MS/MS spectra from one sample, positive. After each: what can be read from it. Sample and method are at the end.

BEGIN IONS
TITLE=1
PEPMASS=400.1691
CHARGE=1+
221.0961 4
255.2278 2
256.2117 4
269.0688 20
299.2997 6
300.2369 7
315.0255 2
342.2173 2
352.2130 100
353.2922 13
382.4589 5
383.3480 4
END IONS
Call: Ion formula C21H26N3O3S+; adduct and structure open. This scan alone may not settle the call. Some main peaks are unassigned, so the spectrum may be mixed. Retention 179 s.

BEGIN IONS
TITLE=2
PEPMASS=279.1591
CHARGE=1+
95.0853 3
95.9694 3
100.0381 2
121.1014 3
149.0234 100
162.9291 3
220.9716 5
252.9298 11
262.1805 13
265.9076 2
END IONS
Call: Likely formula C16H22O4 ([M+H]+, ion C16H23O4+). Class: Benzene and substituted derivatives. This scan alone may not settle the call. Retention 173 s.
Structure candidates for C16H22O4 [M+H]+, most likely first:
Diisobutyl phthalate, CC(C)COC(=O)c1ccccc1C(=O)OCC(C)C: 0.15
Octyl hydrogen phthalate, CCCCCCCCOC(=O)c1ccccc1C(=O)O: 0.06
Dibutyl phthalate, CCCCOC(=O)c1ccccc1C(=O)OCCCC: 0.05
not listed: 0.74

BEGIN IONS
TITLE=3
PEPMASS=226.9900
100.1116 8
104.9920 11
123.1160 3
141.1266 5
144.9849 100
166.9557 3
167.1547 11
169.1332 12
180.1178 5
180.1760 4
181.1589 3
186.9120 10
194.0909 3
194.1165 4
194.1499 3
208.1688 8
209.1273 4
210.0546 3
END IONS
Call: Reads as inorganic or metal-containing ion. This scan alone may not settle the call. Retention 163 s.

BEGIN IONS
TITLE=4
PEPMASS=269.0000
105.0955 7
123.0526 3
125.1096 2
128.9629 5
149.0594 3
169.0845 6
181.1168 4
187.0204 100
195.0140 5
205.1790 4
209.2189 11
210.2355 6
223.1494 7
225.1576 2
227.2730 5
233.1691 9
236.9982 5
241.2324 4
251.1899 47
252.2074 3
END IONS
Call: Best ion formula, uncertain: C10H7Cl2N4O+. This scan alone may not settle the call. Some main peaks are unassigned, so the spectrum may be mixed. Retention 170 s.

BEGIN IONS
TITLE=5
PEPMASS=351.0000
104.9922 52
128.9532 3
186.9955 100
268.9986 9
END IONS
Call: Likely salt cluster ion: C8H12O8Na5+. Retention 158 s.

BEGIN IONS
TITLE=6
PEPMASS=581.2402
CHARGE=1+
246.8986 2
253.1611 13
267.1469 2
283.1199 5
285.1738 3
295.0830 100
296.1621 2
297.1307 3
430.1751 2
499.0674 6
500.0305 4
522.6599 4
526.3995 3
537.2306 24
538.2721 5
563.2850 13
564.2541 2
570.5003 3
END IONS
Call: Best ion formula, uncertain: C33H33N4O6+. Class: Tetrapyrroles and derivatives. This scan alone may not settle the call. Retention 172 s.

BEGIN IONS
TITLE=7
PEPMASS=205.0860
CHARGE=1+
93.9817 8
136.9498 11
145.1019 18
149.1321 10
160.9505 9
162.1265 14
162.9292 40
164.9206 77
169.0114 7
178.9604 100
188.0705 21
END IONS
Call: Reads as inorganic or metal-containing ion. Retention 180 s.

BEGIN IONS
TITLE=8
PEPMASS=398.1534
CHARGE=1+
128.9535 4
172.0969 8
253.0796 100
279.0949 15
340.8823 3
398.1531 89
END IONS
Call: Likely O=C(O)COCCN1CCN(C2=Nc3ccccc3Sc3ccccc32)CC1 (C21H23N3O3S, [M+H]+). Class: Benzothiazepines. Retention 170 s.
Structure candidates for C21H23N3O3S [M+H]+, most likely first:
O=C(O)COCCN1CCN(C2=Nc3ccccc3Sc3ccccc32)CC1: 0.73
not listed: 0.27

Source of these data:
Instrument: LTQ Velos ETD
Method: LC-MS/MS lipidomics positive mode
Run type: pooled QC
Title: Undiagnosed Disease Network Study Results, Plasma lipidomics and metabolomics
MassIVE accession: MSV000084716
